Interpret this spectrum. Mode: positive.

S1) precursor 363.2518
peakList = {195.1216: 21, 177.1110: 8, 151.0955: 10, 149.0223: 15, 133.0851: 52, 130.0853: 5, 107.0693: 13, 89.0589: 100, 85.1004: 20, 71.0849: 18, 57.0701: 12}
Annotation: Ion C22H35O4+, likely [M+H]+ of C22H34O4; structure open. This scan alone may not settle the call. RT 10.9 min.
Chance of each structure for C22H34O4 [M+H]+: CC(=O)OC1CCCC2C1CCC1C2CCC2(C)C(OC(C)=O)CCC12, p=0.07 | CC(=O)OC1CCC2C(CCC3C2CCC2(C)C(OC(C)=O)CCC32)C1, p=0.05 | bis[(1R,2R,4S)-1,3,3-trimethyl-2-bicyclo[2.2.1]heptanyl], CC12CCC(C1)C(C)(C)C2OC(=O)C(=O)OC1C2(C)CCC(C2)C1(C)C, p=0.03 | other, p=0.85
Peak assignments: m/z 57.0701 C4H9+ | m/z 71.0849 C5H11+ | m/z 85.1004 C6H13+ | m/z 107.0693 C4H11O3+ | m/z 149.0223 C8H5O3+ | m/z 151.0955 C6H15O4+

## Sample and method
Source given for the study: environmental samples
Acquired on: LTQ Orbitrap Elite
Study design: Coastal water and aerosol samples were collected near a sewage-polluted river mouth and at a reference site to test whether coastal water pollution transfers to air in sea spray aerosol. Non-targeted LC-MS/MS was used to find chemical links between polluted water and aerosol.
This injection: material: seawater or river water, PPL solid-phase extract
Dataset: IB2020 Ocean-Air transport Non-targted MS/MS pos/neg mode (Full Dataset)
